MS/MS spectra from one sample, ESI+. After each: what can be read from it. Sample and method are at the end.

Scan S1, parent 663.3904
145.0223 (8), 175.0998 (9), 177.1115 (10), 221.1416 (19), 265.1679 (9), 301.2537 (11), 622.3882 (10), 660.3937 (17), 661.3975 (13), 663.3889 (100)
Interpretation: Tentative composition C33H59O13+. A better scan would help confirm this. RT 6.0 min.

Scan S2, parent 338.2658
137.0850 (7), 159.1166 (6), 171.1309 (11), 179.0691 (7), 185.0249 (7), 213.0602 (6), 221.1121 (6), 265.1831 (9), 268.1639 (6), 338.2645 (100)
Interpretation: Composition C18H37NNaO3+; not identified further. This ion alone may not settle the call. RT 6.0 min.

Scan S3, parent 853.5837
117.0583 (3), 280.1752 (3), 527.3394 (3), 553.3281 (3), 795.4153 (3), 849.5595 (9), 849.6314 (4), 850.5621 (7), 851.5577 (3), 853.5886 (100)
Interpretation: Tentative composition C42H86NaO15+. This ion alone may not settle the call. RT 6.0 min.

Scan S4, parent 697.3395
89.0579 (5), 133.0866 (5, C6H13O3+), 457.2563 (8, C25H38NaO6+), 517.2791 (10, C27H42NaO8+), 577.2988 (12), 578.3049 (4), 637.3220 (17), 638.3242 (8), 695.3505 (11), 697.3417 (100, precursor)
Interpretation: Tentative composition C33H54NaO14+. A better scan would help confirm this. (p = 0.80). RT 6.0 min.

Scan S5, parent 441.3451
203.1802 (15, C15H23+), 204.1814 (2), 299.2469 (2, C20H31N2+), 325.2639 (4, C22H33N2+), 424.3154 (3), 430.3433 (1), 438.2923 (4), 438.7932 (3), 439.2252 (4), 441.3481 (100, precursor)
Interpretation: Tentative composition C28H45N2O2+. A better scan would help confirm this. (p = 0.69). RT 6.0 min.

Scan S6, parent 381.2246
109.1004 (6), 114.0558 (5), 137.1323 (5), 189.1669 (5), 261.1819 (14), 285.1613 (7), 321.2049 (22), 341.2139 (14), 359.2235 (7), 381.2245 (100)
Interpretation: Tentative composition C19H34NaO6+. RT 6.0 min.

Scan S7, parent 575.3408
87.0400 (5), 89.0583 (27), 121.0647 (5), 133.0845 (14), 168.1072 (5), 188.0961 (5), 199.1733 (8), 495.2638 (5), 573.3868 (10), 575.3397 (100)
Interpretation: Tentative composition C29H51O11+. A better scan would help confirm this. RT 6.1 min.

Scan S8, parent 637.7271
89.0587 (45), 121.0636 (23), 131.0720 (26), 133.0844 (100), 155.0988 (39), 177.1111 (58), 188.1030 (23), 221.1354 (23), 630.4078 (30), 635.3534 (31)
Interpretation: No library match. No formula scored well. Small ions: 89.0587 C4H9O2+. Often a marker: 89.0587 (polyethylene glycol unit); isomers are possible. RT 6.1 min.

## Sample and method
Organism: Homo sapiens
MS platform: maXis
Study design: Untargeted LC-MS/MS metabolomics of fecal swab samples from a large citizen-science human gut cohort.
Clinical group: unhealthy (not otherwise specified)
Material: feces
Extract: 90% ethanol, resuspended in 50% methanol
Dataset: AmericanGut3K dataset
Accession: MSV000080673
